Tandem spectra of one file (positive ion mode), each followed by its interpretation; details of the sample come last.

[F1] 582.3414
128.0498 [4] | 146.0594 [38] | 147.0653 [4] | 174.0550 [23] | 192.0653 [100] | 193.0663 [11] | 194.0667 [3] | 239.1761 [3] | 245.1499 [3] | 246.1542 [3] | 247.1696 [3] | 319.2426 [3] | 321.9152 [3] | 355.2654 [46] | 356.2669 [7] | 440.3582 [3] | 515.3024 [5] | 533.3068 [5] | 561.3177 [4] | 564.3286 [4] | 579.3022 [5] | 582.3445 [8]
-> C34H48NO7+; most likely C34H47NO7 as [M+H]+. No structure assigned. Likely class: Steroids and steroid derivatives. This scan alone may not settle the call. tR 417 s.
Possible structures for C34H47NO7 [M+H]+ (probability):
CC(CCC(=O)O)C1CCC2C3C(O)CC4CC(OC(=O)CC5C(=O)Nc6ccccc65)CCC4(C)C3CC(O)C12C (in silico), p=0.15
something else, p=0.85
Annotated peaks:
146.0594 C9H8NO+
174.0550 C10H8NO2+
192.0653 C10H10NO3+
582.3445 C34H48NO7+ (precursor)

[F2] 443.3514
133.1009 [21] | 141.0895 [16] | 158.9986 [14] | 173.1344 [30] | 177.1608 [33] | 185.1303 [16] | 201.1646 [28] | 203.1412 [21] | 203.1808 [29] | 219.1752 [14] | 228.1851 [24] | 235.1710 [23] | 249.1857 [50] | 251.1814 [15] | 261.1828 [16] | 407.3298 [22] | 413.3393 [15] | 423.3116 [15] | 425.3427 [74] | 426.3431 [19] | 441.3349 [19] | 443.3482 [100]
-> Mass differences fit 2 H2O to 407.3298. Low-mass fragments fit 133.1009 C10H13+. tR 397 s.

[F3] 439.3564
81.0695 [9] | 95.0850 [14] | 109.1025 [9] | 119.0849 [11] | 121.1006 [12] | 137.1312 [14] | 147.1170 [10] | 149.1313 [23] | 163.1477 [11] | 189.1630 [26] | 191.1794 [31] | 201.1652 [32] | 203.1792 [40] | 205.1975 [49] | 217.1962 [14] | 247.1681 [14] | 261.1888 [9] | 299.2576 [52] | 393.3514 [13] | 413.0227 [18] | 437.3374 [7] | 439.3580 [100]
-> Composition C30H47O2+; not identified further. tR 407 s.

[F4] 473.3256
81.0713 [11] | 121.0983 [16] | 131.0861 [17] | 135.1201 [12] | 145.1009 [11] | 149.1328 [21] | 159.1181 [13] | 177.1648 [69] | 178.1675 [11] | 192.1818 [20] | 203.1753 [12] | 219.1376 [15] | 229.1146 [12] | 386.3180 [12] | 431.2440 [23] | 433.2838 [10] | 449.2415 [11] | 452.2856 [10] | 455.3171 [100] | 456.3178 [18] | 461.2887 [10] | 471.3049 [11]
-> Composition C29H45O5+; not identified further. tR 401 s.

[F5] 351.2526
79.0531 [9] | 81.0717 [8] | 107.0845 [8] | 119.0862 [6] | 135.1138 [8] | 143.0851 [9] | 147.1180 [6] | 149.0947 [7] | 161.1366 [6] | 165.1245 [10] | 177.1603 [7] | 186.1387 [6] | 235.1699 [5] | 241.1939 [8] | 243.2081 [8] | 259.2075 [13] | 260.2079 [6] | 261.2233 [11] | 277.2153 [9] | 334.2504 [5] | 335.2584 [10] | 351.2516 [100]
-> C21H35O4+; most likely C21H34O4 as [M+H]+. No structure assigned. tR 417 s.

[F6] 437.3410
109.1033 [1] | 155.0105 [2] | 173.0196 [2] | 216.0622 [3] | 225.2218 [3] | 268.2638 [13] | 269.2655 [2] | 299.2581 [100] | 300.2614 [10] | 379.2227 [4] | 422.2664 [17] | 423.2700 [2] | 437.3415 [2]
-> Composition C30H45O2+; not identified further. This scan alone may not settle the call. Much of the strong signal is not assigned to this ion. tR 420 s.

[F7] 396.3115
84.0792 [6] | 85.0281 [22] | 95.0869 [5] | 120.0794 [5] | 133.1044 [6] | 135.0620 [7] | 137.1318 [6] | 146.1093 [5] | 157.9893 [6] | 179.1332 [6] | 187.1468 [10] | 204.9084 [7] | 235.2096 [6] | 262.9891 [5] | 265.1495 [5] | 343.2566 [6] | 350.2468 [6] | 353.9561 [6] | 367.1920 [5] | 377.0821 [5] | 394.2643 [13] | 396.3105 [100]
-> Tentative composition C23H42NO4+. This scan alone may not settle the call. tR 409 s.

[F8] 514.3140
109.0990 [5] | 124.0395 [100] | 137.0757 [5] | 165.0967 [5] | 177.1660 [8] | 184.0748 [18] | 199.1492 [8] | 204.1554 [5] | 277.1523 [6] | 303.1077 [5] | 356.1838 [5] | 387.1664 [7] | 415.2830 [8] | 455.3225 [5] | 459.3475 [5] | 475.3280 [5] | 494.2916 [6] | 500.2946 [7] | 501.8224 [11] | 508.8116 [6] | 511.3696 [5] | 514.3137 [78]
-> Tentative composition C28H45NNaO6+. tR 399 s.
Annotated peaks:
124.0395 C6H6NO2+
184.0748 C12H10NO+
356.1838 C19H27NNaO4+
415.2830 C26H39O4+
514.3137 C28H45NNaO6+ (precursor)

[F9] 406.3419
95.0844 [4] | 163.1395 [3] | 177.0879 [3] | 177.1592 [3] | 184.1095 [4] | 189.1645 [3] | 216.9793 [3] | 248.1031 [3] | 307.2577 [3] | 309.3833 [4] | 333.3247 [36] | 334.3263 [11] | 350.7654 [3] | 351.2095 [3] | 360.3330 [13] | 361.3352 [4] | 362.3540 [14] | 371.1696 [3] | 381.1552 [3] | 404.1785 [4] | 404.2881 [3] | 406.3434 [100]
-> Composition C24H44N3O2+; not identified further. This scan alone may not settle the call. tR 417 s.

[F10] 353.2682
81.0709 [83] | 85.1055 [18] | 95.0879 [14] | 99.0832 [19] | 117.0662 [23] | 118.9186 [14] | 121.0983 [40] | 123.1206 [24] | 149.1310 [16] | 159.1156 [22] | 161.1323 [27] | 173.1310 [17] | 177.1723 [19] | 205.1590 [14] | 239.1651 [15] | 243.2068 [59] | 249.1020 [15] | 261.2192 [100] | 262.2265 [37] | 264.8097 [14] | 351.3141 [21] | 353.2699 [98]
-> Composition C21H37O4+; not identified further. Much of the strong signal is not assigned to this ion. tR 412 s.

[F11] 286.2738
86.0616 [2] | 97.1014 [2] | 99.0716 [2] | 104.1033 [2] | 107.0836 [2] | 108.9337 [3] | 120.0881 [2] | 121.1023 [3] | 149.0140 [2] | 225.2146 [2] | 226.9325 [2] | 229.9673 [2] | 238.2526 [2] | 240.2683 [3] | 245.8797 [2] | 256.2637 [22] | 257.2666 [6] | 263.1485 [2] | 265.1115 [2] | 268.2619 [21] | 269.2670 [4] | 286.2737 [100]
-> Composition C17H36NO2+; not identified further. This scan alone may not settle the call. tR 414 s.

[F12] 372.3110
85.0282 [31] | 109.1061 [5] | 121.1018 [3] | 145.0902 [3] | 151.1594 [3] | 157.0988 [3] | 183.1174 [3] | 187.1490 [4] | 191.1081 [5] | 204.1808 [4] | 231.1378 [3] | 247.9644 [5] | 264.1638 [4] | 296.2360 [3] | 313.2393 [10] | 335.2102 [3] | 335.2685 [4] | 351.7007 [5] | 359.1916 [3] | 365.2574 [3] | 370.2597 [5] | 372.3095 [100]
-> Tentative composition C21H42NO4+. tR 421 s.

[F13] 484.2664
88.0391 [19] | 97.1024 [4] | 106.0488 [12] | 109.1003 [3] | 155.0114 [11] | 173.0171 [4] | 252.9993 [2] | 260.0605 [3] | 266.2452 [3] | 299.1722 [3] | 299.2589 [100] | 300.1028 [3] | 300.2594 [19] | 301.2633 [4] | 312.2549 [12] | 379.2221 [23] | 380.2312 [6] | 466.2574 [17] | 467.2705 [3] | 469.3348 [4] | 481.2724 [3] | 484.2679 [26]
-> Composition C21H43NO9P+; not identified further. This scan alone may not settle the call. tR 409 s.

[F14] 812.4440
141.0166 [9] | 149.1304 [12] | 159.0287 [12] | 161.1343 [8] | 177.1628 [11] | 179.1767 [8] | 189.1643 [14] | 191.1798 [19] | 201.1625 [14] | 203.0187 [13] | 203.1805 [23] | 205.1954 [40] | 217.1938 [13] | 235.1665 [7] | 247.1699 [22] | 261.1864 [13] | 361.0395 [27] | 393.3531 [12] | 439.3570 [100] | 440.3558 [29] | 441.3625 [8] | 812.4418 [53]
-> Tentatively Betavulgaroside IV, CC1(C)CCC2(C(=O)O)CCC3(C)C(=CCC4C5(C)CCC(OC6OC(C(=O)O)C(O)C(OC(OCC(=O)O)C(O)C(=O)O)C6O)C(C)(C)C5CCC43C)C2C1 or a related isomer (C41H62O15, [M+NH4]+). Likely class: Prenol lipids. tR 408 s.
Possible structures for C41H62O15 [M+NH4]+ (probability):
Betavulgaroside IV, CC1(C)CCC2(C(=O)O)CCC3(C)C(=CCC4C5(C)CCC(OC6OC(C(=O)O)C(O)C(OC(OCC(=O)O)C(O)C(=O)O)C6O)C(C)(C)C5CCC43C)C2C1, p=0.43
CC1C(OC2OC(C(=O)O)C(O)C(O)C2OC2OC(C(=O)O)C(O)C(O)C2O)CCC2(C)C1CCC1(C)C2CC=C2C3CC(C)(C(=O)O)CCC3(C)CCC21C, p=0.07
something else, p=0.50
Annotated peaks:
159.0287 C6H7O5+
177.1628 C13H21+
189.1643 C14H21+
191.1798 C14H23+
203.0187 C7H7O7+
205.1954 C15H25+
247.1699 C16H23O2+
361.0395 C13H13O12+
439.3570 C30H47O2+

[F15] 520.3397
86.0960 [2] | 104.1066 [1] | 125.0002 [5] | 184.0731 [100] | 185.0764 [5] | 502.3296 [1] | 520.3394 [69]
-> C26H51NO7P+; most likely C26H50NO7P as [M+H]+. No structure assigned. Likely class: Glycerophospholipids. tR 424 s.
Annotated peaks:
125.0002 C2H6O4P+
184.0731 C5H15NO4P+
520.3394 C26H51NO7P+ (precursor)

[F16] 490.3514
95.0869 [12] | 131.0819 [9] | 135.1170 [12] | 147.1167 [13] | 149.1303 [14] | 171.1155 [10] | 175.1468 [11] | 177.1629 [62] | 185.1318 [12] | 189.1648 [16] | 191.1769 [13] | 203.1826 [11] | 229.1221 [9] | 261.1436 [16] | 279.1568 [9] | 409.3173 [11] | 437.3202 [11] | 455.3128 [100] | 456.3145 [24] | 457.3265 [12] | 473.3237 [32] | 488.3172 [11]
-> Mass differences fit NH3 to 473.3237. Low-mass fragments fit 147.1167 C11H15+, 135.1170 C10H15+, 131.0819 C5H11N2O2+. tR 399 s.

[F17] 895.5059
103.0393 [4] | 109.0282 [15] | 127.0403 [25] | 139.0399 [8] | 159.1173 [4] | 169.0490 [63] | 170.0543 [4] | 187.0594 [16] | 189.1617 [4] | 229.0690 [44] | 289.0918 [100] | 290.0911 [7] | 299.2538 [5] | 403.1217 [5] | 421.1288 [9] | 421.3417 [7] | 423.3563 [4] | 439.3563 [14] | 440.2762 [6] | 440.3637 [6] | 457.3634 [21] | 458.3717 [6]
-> C47H75O16+; most likely C47H74O16 as [M+H]+. No structure assigned. Likely class: Prenol lipids. tR 417 s.
Annotated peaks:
103.0393 C4H7O3+
109.0282 C6H5O2+
169.0490 C8H9O4+
187.0594 C8H11O5+
289.0918 C12H17O8+
421.1288 C24H21O7+
439.3563 C30H47O2+

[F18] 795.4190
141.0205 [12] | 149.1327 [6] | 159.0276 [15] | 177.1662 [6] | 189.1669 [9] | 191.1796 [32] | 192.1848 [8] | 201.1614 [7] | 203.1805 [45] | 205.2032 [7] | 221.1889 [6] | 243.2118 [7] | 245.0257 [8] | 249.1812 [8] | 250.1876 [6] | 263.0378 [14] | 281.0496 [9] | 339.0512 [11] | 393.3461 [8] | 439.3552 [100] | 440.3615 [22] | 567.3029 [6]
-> Tentative composition C41H63O15+. This scan alone may not settle the call. tR 409 s.
Possible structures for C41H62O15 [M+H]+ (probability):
Betavulgaroside IV, CC1(C)CCC2(C(=O)O)CCC3(C)C(=CCC4C5(C)CCC(OC6OC(C(=O)O)C(O)C(OC(OCC(=O)O)C(O)C(=O)O)C6O)C(C)(C)C5CCC43C)C2C1, p=0.24
CC1C(OC2OC(C(=O)O)C(O)C(O)C2OC2OC(C(=O)O)C(O)C(O)C2O)CCC2(C)C1CCC1(C)C2CC=C2C3CC(C)(C(=O)O)CCC3(C)CCC21C, p=0.04
something else, p=0.72
Annotated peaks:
149.1327 C11H17+
191.1796 C14H23+
221.1889 C15H25O+
281.0496 C9H13O10+
439.3552 C30H47O2+

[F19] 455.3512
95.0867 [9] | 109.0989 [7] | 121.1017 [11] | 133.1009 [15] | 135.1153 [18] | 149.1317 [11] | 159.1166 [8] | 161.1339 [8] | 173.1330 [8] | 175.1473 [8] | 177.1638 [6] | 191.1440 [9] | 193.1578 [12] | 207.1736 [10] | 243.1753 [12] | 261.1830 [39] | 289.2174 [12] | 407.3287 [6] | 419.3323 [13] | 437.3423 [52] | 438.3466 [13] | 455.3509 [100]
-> C30H47O3+; most likely C30H46O3 as [M+H]+. No structure assigned. tR 420 s.

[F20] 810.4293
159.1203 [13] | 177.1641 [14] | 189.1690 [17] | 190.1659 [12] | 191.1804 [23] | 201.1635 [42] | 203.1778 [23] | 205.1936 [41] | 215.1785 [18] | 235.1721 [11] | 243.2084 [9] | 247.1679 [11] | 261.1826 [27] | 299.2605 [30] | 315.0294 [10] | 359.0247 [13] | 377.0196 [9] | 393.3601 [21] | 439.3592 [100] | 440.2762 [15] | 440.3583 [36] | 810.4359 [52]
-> Not annotated. tR 411 s.

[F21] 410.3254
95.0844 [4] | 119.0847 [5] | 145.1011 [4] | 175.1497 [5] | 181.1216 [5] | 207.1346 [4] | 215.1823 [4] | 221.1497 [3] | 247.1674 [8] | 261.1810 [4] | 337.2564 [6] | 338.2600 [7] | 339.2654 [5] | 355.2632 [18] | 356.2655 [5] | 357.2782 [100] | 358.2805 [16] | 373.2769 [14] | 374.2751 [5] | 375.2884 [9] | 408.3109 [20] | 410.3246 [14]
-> [M+NH4]+ of C24H40O4; probably ChenoDeoxyCholic acid, CC(CCC(=O)O)C1CCC2C3C(O)CC4CC(O)CCC4(C)C3CCC12C or a near isomer. Likely class: Steroids and steroid derivatives. tR 405 s.
Possible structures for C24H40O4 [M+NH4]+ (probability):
Deoxycholic acid, CC(CCC(=O)O)C1CCC2C3CCC4CC(O)CCC4(C)C3CC(O)C12C, p=0.30
ChenoDeoxyCholic acid, CC(CCC(=O)O)C1CCC2C3C(O)CC4CC(O)CCC4(C)C3CCC12C, p=0.09
Hyodeoxycholic acid, CC(CCC(=O)O)C1CCC2C3CC(O)C4CC(O)CCC4(C)C3CCC12C, p=0.09
CC(CCC(=O)O)C1CCC2C3CCC4CC(O)CCC4(C)C3C(O)CC12C, p=0.05
something else, p=0.47
Annotated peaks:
119.0847 C9H11+
181.1216 C11H17O2+
357.2782 C24H37O2+
375.2884 C24H39O3+
410.3246 C24H44NO4+ (precursor)

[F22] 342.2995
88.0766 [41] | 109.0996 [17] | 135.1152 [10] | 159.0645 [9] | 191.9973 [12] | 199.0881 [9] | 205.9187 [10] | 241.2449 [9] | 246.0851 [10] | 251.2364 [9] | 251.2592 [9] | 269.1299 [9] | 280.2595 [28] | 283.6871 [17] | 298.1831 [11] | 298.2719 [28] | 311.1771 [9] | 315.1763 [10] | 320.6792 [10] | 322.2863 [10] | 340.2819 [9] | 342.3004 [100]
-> Composition C20H40NO3+; not identified further. This scan alone may not settle the call. tR 417 s.

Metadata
Organism: Mus musculus
Acquired on: maXis
Study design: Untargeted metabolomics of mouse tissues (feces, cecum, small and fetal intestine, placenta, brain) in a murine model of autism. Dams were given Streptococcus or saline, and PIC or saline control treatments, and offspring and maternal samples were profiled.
Data set: CalTech murine model autism study
Repository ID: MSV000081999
